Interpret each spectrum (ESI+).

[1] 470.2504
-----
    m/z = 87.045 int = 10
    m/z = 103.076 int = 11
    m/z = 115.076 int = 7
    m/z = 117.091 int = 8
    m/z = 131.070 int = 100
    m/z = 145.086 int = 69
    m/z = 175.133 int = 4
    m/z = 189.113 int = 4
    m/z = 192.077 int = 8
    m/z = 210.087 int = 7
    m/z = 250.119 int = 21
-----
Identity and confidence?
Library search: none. No confident formula. Low-mass fragments fit 145.086 C7H13O3+, 131.070 C6H11O3+, 117.091 C6H13O2+, 115.076 C6H11O2+, 103.076 C5H11O2+, 87.045 C4H7O2+. Retention time: 443 s.

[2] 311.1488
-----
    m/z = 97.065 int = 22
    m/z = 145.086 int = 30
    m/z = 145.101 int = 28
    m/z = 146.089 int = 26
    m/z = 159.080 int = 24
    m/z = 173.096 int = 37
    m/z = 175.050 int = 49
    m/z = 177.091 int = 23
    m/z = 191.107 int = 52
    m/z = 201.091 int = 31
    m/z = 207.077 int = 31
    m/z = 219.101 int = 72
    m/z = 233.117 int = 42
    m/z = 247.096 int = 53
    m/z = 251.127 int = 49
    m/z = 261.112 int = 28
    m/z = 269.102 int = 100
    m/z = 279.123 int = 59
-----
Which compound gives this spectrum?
Ion C16H23O6+, likely [M+H]+ of C16H22O6; structure open. Confidence 0.88. Retention time: 438 s.
Peaks: 97.065 C6H9O+; 145.086 C7H13O3+; 145.101 C11H13+; 159.080 C11H11O+; 173.096 C12H13O+; 177.091 C11H13O2+; 191.107 C12H15O2+; 201.091 C13H13O2+; 219.101 C13H15O3+ loss of C3H8O3; 233.117 C14H17O3+ loss of C2H6O3; 279.123 C15H19O5+ loss of CH4O

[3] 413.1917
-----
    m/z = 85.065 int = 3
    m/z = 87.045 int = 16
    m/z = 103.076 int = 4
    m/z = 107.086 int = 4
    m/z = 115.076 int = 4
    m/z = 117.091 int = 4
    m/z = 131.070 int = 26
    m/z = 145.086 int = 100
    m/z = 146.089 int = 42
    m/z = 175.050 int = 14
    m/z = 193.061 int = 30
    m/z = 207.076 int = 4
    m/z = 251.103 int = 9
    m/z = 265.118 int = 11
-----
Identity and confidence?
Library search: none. No confident formula. Low-mass fragments fit 145.086 C7H13O3+, 131.070 C6H11O3+, 87.045 C4H7O2+. Retention time: 440 s.

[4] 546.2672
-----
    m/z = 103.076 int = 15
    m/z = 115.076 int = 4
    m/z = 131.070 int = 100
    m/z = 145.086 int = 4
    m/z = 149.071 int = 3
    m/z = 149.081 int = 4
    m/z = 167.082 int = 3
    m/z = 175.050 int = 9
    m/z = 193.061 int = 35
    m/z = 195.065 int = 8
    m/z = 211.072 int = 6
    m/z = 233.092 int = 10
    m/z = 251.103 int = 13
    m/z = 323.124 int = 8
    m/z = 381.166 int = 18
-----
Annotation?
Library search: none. No confident formula. Low-mass fragments fit 131.070 C6H11O3+, 103.076 C5H11O2+. Retention time: 443 s.

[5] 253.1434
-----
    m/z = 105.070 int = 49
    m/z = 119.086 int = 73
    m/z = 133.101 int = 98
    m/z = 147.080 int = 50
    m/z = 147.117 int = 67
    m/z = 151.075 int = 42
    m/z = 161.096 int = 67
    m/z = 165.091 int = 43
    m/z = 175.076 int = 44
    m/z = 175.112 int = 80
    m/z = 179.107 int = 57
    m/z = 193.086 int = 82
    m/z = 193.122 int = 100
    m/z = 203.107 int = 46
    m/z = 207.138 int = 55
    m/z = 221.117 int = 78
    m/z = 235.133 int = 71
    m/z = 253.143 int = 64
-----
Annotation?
Ion C14H21O4+, likely [M+H]+ of C14H20O4; structure open. Confidence 0.78. Retention time: 438 s.
Peaks: 105.070 C8H9+; 119.086 C9H11+; 133.101 C10H13+; 147.080 C10H11O+; 147.117 C11H15+; 151.075 C9H11O2+; 161.096 C11H13O+ loss of C3H8O3; 165.091 C10H13O2+ loss of C4H8O2; 175.076 C11H11O2+ loss of C3H10O2; 175.112 C12H15O+ loss of C2H6O3; 179.107 C11H15O2+ loss of C3H6O2; 193.086 C11H13O3+ loss of C3H8O; 193.122 C12H17O2+ loss of C2H4O2; 203.107 C13H15O2+ loss of CH6O2; 207.138 C13H19O2+ loss of CH2O2; 235.133 C14H19O3+ loss of H2O; 253.143 precursor

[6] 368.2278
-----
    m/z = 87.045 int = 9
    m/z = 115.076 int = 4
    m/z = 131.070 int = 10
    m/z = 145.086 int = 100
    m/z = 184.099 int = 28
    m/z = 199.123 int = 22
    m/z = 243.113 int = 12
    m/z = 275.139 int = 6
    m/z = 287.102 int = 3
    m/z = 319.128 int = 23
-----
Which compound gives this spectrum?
Ion C16H34NO8+, likely [M+NH4]+ of C16H30O8; structure open. Confidence 0.89. Retention time: 439 s.
Peaks: 87.045 C4H7O2+; 115.076 C6H11O2+; 131.070 C6H11O3+; 145.086 C7H13O3+

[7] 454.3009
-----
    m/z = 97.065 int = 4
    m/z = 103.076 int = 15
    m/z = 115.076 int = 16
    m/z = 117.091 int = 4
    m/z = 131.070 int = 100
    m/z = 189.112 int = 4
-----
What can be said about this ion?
Best ion formula, uncertain: C21H44NO9+. Confidence 0.66. Retention time: 441 s.
Peaks: 103.076 C5H11O2+; 115.076 C6H11O2+; 131.070 C6H11O3+

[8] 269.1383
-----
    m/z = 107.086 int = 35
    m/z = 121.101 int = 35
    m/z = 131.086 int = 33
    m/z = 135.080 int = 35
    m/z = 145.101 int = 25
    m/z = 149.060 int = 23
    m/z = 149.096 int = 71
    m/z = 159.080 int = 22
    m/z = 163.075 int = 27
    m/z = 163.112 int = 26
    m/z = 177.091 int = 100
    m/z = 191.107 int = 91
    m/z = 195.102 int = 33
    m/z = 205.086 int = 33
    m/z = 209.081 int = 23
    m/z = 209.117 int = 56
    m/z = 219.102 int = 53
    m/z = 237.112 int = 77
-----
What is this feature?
Ion C14H21O5+, likely [M+H]+ of C14H20O5; structure open. This scan alone may not settle the call. Confidence 0.82. Retention time: 443 s.
Peaks: 107.086 C8H11+; 121.101 C9H13+; 131.086 C10H11+; 135.080 C9H11O+; 145.101 C11H13+; 149.060 C9H9O2+; 149.096 C10H13O+; 159.080 C11H11O+; 163.075 C10H11O2+; 163.112 C11H15O+; 177.091 C11H13O2+ loss of C3H8O3; 191.107 C12H15O2+ loss of C2H6O3; 195.102 C11H15O3+ loss of C3H6O2; 205.086 C12H13O3+ loss of C2H8O2; 209.081 C11H13O4+ loss of C3H8O; 219.102 C13H15O3+ loss of CH6O2; 237.112 C13H17O4+ loss of CH4O

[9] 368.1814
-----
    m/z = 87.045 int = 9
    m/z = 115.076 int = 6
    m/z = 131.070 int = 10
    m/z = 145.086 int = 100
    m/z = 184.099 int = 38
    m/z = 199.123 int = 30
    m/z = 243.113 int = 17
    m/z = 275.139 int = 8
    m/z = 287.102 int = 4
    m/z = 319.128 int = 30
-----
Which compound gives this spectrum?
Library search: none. No confident formula. Low-mass fragments fit 145.086 C7H13O3+, 131.070 C6H11O3+, 115.076 C6H11O2+, 87.045 C4H7O2+. Retention time: 436 s.

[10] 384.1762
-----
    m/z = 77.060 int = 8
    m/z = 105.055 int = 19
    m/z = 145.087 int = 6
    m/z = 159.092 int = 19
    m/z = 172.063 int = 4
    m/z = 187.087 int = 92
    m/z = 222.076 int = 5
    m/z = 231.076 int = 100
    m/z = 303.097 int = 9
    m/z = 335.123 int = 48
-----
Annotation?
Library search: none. No confident formula. Low-mass fragments fit 145.087 C7H13O3+, 105.055 C4H9O3+, 77.060 C3H9O2+. Retention time: 449 s.

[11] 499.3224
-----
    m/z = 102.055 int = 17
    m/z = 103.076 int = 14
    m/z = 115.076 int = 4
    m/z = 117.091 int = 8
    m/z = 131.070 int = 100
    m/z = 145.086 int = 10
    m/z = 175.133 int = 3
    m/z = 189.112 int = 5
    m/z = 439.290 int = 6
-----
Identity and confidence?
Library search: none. Ranked ion formulas (unconfirmed): C22H47N2O10+, score 0.25. Low-mass fragments fit 145.086 C7H13O3+, 131.070 C6H11O3+, 117.091 C6H13O2+, 103.076 C5H11O2+, 102.055 C4H8NO2+. Retention time: 443 s.

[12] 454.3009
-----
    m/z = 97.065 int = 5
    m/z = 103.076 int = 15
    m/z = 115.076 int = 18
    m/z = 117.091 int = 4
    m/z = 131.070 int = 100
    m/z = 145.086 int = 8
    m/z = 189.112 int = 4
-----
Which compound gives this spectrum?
Best ion formula, uncertain: C21H44NO9+. Confidence 0.66. Retention time: 447 s.
Peaks: 97.065 C6H9O+; 103.076 C5H11O2+; 115.076 C6H11O2+; 131.070 C6H11O3+; 145.086 C7H13O3+; 189.112 C9H17O4+

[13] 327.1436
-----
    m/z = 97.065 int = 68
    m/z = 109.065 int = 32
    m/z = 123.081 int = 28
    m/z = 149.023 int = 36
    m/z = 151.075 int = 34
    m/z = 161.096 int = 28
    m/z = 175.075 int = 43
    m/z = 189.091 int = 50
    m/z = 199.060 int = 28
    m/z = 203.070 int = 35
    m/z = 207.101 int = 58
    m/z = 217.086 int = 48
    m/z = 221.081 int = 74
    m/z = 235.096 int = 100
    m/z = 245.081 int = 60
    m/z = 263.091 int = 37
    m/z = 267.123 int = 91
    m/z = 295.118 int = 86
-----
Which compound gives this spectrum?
Ion C16H23O7+, likely [M+H]+ of C16H22O7; structure open. Confidence 0.86. Retention time: 436 s.
Peaks: 97.065 C6H9O+; 109.065 C7H9O+; 123.081 C8H11O+; 149.023 C8H5O3+; 151.075 C9H11O2+; 161.096 C11H13O+; 175.075 C11H11O2+; 189.091 C12H13O2+; 199.060 C9H11O5+; 207.101 C12H15O3+; 217.086 C13H13O3+; 221.081 C12H13O4+; 235.096 C13H15O4+ loss of C3H8O3; 245.081 C14H13O4+ loss of C2H10O3; 263.091 C14H15O5+ loss of C2H8O2; 267.123 C14H19O5+ loss of C2H4O2; 295.118 C15H19O6+ loss of CH4O

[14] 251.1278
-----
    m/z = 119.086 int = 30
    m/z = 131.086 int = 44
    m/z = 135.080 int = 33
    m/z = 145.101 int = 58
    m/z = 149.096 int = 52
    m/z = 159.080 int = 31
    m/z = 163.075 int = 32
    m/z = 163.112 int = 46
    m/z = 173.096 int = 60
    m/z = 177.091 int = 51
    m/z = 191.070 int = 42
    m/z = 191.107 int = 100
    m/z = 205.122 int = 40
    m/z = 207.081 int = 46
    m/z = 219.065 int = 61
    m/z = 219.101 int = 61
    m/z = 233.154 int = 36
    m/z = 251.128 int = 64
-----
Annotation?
Ion C14H19O4+, likely [M+H]+ of C14H18O4; structure open. Confidence 0.83. Retention time: 438 s.
Peaks: 119.086 C9H11+; 131.086 C10H11+; 135.080 C9H11O+; 145.101 C11H13+; 149.096 C10H13O+; 159.080 C11H11O+ loss of C3H8O3; 163.075 C10H11O2+ loss of C4H8O2; 163.112 C11H15O+ loss of C3H4O3; 173.096 C12H13O+ loss of C2H6O3; 177.091 C11H13O2+ loss of C3H6O2; 191.070 C11H11O3+ loss of C3H8O; 191.107 C12H15O2+ loss of C2H4O2; 205.122 C13H17O2+ loss of CH2O2; 251.128 precursor

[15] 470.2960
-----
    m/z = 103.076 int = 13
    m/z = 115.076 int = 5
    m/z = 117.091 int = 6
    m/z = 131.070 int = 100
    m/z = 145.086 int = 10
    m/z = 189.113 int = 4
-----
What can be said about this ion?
Best ion formula, uncertain: C21H44NO10+. Confidence 0.71. Retention time: 438 s.
Peaks: 103.076 C5H11O2+; 115.076 C6H11O2+; 117.091 C6H13O2+; 131.070 C6H11O3+; 145.086 C7H13O3+; 189.113 C9H17O4+

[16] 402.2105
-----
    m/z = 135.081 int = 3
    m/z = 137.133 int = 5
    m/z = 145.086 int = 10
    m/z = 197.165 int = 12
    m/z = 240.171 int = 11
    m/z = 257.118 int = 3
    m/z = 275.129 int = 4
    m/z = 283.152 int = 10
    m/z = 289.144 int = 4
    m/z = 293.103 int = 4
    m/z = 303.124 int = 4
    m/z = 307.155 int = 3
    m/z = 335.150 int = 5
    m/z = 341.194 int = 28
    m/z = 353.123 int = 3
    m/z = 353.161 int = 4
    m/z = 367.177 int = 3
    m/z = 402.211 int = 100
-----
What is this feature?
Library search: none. No confident formula. Low-mass fragments fit 145.086 C7H13O3+, 137.133 C10H17+, 135.081 C9H11O+. Retention time: 436 s.

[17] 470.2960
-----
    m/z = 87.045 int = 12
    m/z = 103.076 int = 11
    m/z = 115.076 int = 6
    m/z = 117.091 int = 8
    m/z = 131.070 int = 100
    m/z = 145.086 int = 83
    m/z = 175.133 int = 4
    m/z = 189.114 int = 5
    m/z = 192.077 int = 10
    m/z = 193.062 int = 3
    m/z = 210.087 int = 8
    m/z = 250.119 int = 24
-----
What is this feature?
Ion C21H44NO10+, likely [M+NH4]+ of C21H40O10; structure open. Confidence 0.82. Retention time: 444 s.
Possible structures for C21H40O10 [M+NH4]+ (probability): C=COCCOCCOCCOCCOCCOCCOCCOCCC(=O)OCC 0.18; something else 0.82
Peaks: 87.045 C4H7O2+; 103.076 C5H11O2+; 115.076 C6H11O2+; 117.091 C6H13O2+; 131.070 C6H11O3+; 145.086 C7H13O3+; 175.133 C9H19O3+; 189.114 C9H17O4+

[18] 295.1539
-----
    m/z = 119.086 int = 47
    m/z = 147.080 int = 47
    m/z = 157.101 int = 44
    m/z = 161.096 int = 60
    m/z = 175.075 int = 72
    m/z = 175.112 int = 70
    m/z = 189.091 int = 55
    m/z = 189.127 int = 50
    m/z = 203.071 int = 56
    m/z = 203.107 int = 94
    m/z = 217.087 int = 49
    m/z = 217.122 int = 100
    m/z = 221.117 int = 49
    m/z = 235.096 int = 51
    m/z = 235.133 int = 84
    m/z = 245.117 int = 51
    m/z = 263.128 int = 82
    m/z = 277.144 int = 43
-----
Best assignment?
Ion C16H23O5+, likely [M+H]+ of C16H22O5; structure open. Confidence 0.81. Retention time: 440 s.
Peaks: 119.086 C9H11+; 147.080 C10H11O+; 157.101 C12H13+; 161.096 C11H13O+; 175.075 C11H11O2+; 175.112 C12H15O+; 189.091 C12H13O2+; 189.127 C13H17O+; 203.107 C13H15O2+ loss of C3H8O3; 217.087 C13H13O3+ loss of C3H10O2; 217.122 C14H17O2+ loss of C2H6O3; 235.096 C13H15O4+ loss of C3H8O; 245.117 C15H17O3+ loss of CH6O2; 263.128 C15H19O4+ loss of CH4O; 277.144 C16H21O4+ loss of H2O

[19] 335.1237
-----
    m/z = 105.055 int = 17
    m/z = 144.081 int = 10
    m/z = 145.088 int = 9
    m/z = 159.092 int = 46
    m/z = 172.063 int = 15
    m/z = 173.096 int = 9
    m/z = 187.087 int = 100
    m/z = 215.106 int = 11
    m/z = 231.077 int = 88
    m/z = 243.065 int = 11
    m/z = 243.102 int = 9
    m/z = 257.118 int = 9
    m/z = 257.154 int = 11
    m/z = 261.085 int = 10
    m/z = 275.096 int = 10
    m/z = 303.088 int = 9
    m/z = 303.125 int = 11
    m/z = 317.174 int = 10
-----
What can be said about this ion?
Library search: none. Ranked ion formulas (unconfirmed): C16H19N2O6+, score 0.61. Top candidate: [M+H]+ of C16H18N2O6. If C16H19N2O6+: fragments: 243.102 C15H15O3+, 243.065 C14H11O4+, 231.077 C12H11N2O3+, 215.106 C14H15O2+, 187.087 C11H11N2O+, 173.096 C12H13O+, 159.092 C10H11N2+, 144.081 C10H10N+, 105.055 C4H9O3+. Mass differences fit C6H8O6 to 159.092. Retention time: 448 s.

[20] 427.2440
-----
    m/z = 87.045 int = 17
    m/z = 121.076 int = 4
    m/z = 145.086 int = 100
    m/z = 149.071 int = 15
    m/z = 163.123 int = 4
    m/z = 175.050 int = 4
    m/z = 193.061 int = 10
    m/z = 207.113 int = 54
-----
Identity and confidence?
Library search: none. Ranked ion formulas (unconfirmed): C21H35N2O7+, score 0.57. If C21H35N2O7+: peaks explained: 207.113 C11H15N2O2+, 193.061 C9H9N2O3+, 175.050 C9H7N2O2+, 149.071 C8H9N2O+, 145.086 C7H13O3+, 87.045 C4H7O2+. Retention time: 437 s.

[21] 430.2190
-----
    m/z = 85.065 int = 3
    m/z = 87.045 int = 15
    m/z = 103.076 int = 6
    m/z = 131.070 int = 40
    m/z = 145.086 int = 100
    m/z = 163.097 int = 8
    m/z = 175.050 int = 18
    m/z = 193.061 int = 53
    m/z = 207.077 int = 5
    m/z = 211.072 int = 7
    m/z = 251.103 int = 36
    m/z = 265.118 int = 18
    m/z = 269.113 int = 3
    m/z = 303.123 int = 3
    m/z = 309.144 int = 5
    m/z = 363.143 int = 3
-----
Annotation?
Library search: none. No confident formula. Low-mass fragments fit 145.086 C7H13O3+, 131.070 C6H11O3+, 103.076 C5H11O2+, 87.045 C4H7O2+. Retention time: 439 s.

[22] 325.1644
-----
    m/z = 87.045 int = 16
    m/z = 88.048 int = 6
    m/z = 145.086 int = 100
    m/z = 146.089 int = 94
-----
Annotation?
Best ion formula, uncertain: C17H25O6+. This ion alone may not settle the call. Confidence 0.76. Retention time: 442 s.
Peaks: 87.045 C4H7O2+; 145.086 C7H13O3+

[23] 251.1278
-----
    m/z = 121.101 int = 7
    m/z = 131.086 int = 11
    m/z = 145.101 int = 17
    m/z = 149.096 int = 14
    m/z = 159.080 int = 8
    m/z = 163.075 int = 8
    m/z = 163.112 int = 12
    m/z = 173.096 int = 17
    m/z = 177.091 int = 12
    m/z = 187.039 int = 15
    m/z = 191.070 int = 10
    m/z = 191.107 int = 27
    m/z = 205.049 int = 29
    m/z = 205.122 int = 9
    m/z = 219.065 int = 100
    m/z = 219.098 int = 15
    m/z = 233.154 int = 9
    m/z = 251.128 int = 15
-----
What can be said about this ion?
Ion C14H19O4+, likely [M+H]+ of C14H18O4; structure open. Much of the strong signal is not assigned to this ion. Retention time: 448 s.

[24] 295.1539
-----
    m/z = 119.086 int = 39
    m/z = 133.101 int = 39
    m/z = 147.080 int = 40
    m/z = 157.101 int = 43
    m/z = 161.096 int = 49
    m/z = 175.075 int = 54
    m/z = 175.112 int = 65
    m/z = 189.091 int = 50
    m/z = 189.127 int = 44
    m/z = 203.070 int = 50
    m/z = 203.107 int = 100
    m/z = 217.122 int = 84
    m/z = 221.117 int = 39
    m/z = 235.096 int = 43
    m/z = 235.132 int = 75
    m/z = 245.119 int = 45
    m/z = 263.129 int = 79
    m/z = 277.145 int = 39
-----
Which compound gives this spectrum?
Ion C16H23O5+, likely [M+H]+ of C16H22O5; structure open. Confidence 0.87. Retention time: 447 s.
Peaks: 119.086 C9H11+; 133.101 C10H13+; 147.080 C10H11O+; 157.101 C12H13+; 161.096 C11H13O+; 175.075 C11H11O2+; 175.112 C12H15O+; 189.091 C12H13O2+; 189.127 C13H17O+; 203.107 C13H15O2+ loss of C3H8O3; 217.122 C14H17O2+ loss of C2H6O3; 245.119 C15H17O3+ loss of CH6O2; 263.129 C15H19O4+ loss of CH4O

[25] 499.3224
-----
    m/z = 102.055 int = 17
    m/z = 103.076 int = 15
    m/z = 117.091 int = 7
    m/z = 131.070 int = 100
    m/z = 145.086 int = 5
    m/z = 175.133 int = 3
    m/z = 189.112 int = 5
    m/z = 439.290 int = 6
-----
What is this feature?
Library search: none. Ranked ion formulas (unconfirmed): C22H47N2O10+, score 0.27. Low-mass fragments fit 145.086 C7H13O3+, 131.070 C6H11O3+, 117.091 C6H13O2+, 103.076 C5H11O2+, 102.055 C4H8NO2+. Retention time: 438 s.

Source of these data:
Source given for the study: environmental samples
Acquired on: Q Exactive
Study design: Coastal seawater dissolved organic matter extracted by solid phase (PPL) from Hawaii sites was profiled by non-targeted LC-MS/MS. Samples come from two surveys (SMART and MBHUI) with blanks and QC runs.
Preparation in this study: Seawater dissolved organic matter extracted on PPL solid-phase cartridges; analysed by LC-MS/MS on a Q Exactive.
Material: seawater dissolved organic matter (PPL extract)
Setting: coastal survey (MBHUI)
Extract: PPL solid phase extraction
Study: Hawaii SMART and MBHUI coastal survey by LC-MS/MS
